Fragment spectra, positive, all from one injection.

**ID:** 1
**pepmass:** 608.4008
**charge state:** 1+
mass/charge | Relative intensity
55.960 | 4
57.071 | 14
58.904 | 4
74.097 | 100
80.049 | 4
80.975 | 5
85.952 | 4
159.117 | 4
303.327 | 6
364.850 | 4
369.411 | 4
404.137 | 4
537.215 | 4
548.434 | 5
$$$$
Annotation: Small ions: 74.097 C4H12N+. Candidate ion formulas, none certain: C30H58NO11+ 0.11. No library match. RT = 382 s

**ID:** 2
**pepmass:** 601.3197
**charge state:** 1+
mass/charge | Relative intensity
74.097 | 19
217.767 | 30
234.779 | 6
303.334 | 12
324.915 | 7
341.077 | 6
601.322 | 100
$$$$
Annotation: Composition C28H50NaO12+; not identified further. This ion alone may not settle the call. RT = 388 s

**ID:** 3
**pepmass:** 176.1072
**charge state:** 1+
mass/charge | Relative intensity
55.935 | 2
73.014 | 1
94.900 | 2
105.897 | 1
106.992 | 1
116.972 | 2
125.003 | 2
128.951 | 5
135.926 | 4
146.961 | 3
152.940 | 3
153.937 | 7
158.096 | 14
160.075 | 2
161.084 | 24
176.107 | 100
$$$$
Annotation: Ion formula probably C11H14NO+. This ion alone may not settle the call. RT = 395 s

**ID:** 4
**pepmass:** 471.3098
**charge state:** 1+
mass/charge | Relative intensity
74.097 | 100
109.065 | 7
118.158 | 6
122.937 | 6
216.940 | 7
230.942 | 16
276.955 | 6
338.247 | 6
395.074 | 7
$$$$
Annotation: Small ions: 109.065 C7H9O+, 74.097 C4H12N+. Formula: undetermined. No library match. RT = 397 s

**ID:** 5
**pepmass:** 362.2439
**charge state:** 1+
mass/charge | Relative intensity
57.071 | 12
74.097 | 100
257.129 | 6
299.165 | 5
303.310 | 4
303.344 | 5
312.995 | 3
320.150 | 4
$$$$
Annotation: Small ions: 74.097 C4H12N+. Candidate ion formulas, none certain: C20H32N3O3+ 0.30. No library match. RT = 398 s

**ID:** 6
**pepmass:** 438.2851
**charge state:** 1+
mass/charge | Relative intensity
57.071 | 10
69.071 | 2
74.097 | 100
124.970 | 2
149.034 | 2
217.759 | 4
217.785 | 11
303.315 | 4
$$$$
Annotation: Small ions: 74.097 C4H12N+. Candidate ion formulas, none certain: C24H40NO6+ 0.40. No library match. RT = 410 s

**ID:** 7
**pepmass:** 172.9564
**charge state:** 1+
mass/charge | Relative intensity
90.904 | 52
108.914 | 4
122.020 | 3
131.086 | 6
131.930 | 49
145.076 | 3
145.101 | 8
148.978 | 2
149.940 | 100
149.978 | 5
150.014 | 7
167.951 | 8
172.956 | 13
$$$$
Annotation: Likely inorganic or metal-containing ion. RT = 416 s

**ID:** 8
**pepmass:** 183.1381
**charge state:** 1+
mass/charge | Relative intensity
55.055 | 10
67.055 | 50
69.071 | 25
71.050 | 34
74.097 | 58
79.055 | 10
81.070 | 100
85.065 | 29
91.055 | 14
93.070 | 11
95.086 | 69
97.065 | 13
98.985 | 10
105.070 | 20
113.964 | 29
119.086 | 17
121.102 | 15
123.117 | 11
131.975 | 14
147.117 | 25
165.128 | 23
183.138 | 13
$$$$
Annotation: Likely formula C11H18O2 ([M+H]+, ion C11H19O2+). RT = 417 s.
Assigned peaks: 183.138: precursor | 165.128: C11H17O+ | 147.117: C11H15+ | 123.117: C9H15+ | 121.102: C9H13+ | 119.086: C9H11+ | 105.070: C8H9+ | 97.065: C6H9O+ | 95.086: C7H11+ | 93.070: C7H9+ | 91.055: C7H7+ | 85.065: C5H9O+ | 81.070: C6H9+ | 79.055: C6H7+ | 71.050: C4H7O+ | 69.071: C5H9+ | 67.055: C5H7+ | 55.055: C4H7+

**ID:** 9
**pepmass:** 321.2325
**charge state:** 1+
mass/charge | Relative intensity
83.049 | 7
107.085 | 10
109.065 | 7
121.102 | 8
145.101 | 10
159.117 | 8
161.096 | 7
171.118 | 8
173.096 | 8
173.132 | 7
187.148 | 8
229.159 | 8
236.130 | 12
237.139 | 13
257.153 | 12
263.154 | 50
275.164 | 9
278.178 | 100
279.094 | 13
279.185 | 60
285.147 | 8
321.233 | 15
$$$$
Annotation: Small ions: 171.118 C13H15+, 159.117 C12H15+, 121.102 C9H13+, 109.065 C7H9O+, 83.049 C5H7O+. Formula: undetermined. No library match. RT = 420 s

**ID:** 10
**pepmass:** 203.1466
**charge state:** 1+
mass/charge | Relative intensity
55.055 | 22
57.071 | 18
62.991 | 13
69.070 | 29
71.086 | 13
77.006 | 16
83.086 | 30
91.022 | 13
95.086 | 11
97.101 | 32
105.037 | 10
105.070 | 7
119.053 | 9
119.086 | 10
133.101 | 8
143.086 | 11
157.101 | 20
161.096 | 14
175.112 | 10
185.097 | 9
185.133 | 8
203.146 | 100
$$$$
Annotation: Small ions: 97.101 C7H13+, 83.086 C6H11+, 69.070 C5H9+. Formula: undetermined. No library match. RT = 428 s

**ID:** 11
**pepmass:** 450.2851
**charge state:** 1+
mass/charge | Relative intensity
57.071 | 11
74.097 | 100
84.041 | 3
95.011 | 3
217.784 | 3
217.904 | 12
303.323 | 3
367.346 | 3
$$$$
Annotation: Small ions: 74.097 C4H12N+. Candidate ion formulas, none certain: C25H40NO6+ 0.28. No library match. RT = 429 s

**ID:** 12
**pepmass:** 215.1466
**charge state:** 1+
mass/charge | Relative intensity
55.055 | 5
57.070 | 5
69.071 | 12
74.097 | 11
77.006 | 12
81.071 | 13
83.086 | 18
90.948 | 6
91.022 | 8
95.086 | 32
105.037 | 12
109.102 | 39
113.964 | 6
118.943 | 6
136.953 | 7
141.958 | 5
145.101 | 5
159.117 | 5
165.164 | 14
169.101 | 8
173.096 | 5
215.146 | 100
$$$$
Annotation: Ion formula probably C12H23OS+. RT = 444 s.
Assigned peaks: 215.146: precursor | 165.164: C12H21+ | 109.102: C8H13+ | 105.037: C4H9OS+ | 95.086: C7H11+ | 91.022: C3H7OS+ | 83.086: C6H11+ | 81.071: C6H9+ | 77.006: C2H5OS+ | 69.071: C5H9+ | 57.070: C4H9+ | 55.055: C4H7+

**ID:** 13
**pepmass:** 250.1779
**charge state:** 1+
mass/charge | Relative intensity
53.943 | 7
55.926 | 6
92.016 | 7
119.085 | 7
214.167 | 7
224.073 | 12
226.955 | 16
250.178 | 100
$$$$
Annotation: Composition C13H25NNaO2+; not identified further. This ion alone may not settle the call. RT = 445 s

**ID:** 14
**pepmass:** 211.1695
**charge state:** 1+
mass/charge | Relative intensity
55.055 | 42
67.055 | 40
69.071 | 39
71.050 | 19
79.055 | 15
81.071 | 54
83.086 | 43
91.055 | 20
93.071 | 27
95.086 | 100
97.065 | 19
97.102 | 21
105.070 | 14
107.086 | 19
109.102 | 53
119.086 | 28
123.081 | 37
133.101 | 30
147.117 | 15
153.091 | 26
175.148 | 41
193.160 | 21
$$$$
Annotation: Likely the lipid FA 13:1;O (C13H24O3, [M+H-H2O]+). RT = 446 s.
Assigned peaks: 193.160: C13H21O+ | 175.148: C13H19+ | 153.091: C9H13O2+ | 147.117: C11H15+ | 133.101: C10H13+ | 123.081: C8H11O+ | 109.102: C8H13+ | 107.086: C8H11+ | 105.070: C8H9+ | 97.102: C7H13+ | 97.065: C6H9O+ | 95.086: C7H11+ | 93.071: C7H9+ | 91.055: C7H7+ | 83.086: C6H11+ | 81.071: C6H9+ | 79.055: C6H7+ | 71.050: C4H7O+ | 69.071: C5H9+ | 67.055: C5H7+ | 55.055: C4H7+

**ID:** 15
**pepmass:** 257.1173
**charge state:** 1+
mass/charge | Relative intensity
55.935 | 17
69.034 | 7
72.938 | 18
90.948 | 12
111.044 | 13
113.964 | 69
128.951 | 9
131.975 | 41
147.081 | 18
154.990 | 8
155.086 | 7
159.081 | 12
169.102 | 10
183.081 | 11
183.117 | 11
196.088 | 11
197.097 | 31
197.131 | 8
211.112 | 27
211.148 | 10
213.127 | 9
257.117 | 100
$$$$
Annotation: Composition C16H17O3+; not identified further. RT = 448 s

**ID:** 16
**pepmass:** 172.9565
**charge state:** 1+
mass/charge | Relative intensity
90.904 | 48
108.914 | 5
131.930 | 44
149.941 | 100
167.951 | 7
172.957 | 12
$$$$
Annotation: Likely inorganic or metal-containing ion. RT = 451 s

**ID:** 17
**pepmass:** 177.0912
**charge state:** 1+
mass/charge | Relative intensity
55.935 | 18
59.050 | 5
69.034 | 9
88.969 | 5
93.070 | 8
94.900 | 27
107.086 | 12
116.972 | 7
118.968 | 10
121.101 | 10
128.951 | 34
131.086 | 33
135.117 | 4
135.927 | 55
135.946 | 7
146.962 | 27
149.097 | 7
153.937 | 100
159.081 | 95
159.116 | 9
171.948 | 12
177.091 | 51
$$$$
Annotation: Likely formula C11H12O2 ([M+H]+, ion C11H13O2+). Much of the strong signal is not assigned to this ion. RT = 451 s

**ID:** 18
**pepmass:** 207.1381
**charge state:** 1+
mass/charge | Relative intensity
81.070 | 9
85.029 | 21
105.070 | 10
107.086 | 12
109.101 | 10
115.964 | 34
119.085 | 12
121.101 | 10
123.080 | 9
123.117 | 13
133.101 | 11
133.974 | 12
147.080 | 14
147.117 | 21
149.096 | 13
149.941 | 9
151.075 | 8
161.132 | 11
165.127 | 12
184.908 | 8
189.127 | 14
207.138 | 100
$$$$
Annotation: Composition C13H19O2+; not identified further. RT = 458 s.
Assigned peaks: 207.138: precursor | 165.127: C11H17O+ | 161.132: C12H17+ | 151.075: C9H11O2+ | 149.096: C10H13O+ | 147.117: C11H15+ | 147.080: C10H11O+ | 133.101: C10H13+ | 123.117: C9H15+ | 123.080: C8H11O+ | 121.101: C9H13+ | 119.085: C9H11+ | 109.101: C8H13+ | 107.086: C8H11+ | 105.070: C8H9+ | 85.029: C4H5O2+ | 81.070: C6H9+

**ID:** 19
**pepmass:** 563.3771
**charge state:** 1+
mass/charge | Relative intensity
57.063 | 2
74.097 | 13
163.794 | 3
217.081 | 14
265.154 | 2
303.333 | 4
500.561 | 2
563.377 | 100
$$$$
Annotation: Composition C27H56NaO10+; not identified further. This ion alone may not settle the call. RT = 458 s

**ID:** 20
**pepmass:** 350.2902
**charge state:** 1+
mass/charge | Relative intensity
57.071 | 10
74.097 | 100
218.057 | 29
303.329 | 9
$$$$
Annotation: Likely formula C18H39NO5 ([M+H]+, ion C18H40NO5+). RT = 472 s.
Assigned peaks: 74.097: C4H12N+ | 57.071: C4H9+

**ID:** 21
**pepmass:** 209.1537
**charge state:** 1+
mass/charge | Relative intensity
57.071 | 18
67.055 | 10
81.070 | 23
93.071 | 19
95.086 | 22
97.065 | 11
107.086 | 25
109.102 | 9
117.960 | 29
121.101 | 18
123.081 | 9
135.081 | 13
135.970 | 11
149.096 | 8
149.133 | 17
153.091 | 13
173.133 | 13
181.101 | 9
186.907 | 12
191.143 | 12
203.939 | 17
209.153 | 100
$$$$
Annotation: Mass differences fit H2O to 191.143, 2 H2O to 173.133, C4H8 to 153.091, C2H4O2 to 149.133. Small ions: 149.133 C11H17+, 149.096 C10H13O+, 135.081 C9H11O+, 123.081 C8H11O+, 121.101 C9H13+, 109.102 C8H13+, 107.086 C8H11+, 97.065 C6H9O+, 95.086 C7H11+, 93.071 C7H9+, 81.070 C6H9+. Formula: undetermined. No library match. RT = 482 s

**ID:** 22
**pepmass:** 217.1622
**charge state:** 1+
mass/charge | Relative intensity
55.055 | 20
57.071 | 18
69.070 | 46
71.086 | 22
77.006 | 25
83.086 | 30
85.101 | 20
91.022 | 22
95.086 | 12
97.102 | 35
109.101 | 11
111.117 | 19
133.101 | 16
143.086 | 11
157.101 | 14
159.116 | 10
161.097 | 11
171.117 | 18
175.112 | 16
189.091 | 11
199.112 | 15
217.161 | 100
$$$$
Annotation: Ion formula probably C12H25OS+. RT = 483 s.
Assigned peaks: 217.161: precursor | 111.117: C8H15+ | 109.101: C8H13+ | 97.102: C7H13+ | 95.086: C7H11+ | 91.022: C3H7OS+ | 85.101: C6H13+ | 83.086: C6H11+ | 77.006: C2H5OS+ | 71.086: C5H11+ | 69.070: C5H9+ | 57.071: C4H9+ | 55.055: C4H7+

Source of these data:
Source given for the study: environmental samples
Acquired on: Q Exactive HF
Preparation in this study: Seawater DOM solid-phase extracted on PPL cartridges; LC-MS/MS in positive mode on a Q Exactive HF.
Method: LC-MS/MS positive mode, Q Exactive HF
Extract: PPL solid-phase extraction
Material: seawater dissolved organic matter
Setting: incubation experiment E2
Dataset: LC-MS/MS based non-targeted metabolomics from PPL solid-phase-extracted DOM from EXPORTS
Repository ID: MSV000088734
